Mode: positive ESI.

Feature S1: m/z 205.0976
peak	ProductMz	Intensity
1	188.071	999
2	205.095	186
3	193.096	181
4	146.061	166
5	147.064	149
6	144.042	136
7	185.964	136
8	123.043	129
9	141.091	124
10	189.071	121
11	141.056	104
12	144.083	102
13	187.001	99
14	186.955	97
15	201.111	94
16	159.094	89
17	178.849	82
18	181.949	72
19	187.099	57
Ion C11H13N2O2+, likely [M+H]+ of C11H12N2O2; structure open. tR 1.1 min.
Chance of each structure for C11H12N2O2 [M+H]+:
  0.20 Tryptophan, NC(Cc1c[nH]c2ccccc12)C(=O)O
  0.04 2-(1H-indol-3-ylmethylamino)acetic acid, O=C(O)CNCc1c[nH]c2ccccc12
  0.76 other

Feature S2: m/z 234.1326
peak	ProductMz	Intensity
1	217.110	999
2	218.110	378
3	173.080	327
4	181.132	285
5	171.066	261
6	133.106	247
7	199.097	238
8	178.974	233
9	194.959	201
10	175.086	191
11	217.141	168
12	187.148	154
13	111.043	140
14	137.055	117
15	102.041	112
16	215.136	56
Tentative composition C10H20NO5+. tR 1.1 min.

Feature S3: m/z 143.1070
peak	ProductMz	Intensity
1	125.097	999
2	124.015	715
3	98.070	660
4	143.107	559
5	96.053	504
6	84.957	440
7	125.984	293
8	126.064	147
Ion C8H15O2+, likely [M+H]+ of C8H14O2; structure open. tR 1.0 min.

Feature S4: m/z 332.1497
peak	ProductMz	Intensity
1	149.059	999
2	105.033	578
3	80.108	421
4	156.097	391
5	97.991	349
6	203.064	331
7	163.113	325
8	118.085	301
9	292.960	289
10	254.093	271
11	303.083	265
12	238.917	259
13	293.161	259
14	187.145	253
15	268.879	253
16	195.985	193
Tentative composition C18H22NO5+. Much of the strong signal is not assigned to this ion. tR 1.0 min.

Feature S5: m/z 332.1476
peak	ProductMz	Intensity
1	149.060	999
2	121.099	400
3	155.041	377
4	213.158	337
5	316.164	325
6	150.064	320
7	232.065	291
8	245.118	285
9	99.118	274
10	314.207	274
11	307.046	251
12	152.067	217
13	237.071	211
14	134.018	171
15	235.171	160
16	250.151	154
Tentative composition C18H22NO5+. A better scan would help confirm this. Much of the strong signal is not assigned to this ion. tR 1.0 min.

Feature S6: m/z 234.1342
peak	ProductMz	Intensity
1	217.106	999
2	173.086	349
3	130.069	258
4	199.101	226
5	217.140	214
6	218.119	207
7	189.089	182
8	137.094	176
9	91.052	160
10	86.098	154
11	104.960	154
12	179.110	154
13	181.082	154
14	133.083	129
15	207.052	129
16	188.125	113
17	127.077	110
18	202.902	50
Tentative composition C10H20NO5+. Much of the strong signal is not assigned to this ion. tR 0.9 min.

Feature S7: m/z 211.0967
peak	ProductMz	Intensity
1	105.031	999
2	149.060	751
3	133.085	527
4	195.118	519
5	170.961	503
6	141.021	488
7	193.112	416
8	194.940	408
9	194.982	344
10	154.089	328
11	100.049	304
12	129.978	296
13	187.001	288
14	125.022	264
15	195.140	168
Tentative composition C11H15O4+. A better scan would help confirm this. Much of the strong signal is not assigned to this ion. tR 1.0 min.

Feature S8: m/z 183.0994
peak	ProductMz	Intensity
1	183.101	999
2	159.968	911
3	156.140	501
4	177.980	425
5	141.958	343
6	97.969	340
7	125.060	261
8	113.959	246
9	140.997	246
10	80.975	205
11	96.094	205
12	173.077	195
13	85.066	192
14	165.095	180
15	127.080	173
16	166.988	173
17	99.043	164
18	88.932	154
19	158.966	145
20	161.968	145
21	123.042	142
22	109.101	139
Reads as inorganic or metal-containing ion. A better scan would help confirm this. tR 1.0 min.

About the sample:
Study organism: Homo sapiens
MS platform: maXis
Preparation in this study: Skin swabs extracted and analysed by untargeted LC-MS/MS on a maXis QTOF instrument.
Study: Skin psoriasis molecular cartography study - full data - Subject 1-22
Tags: Skin, Psoriasis
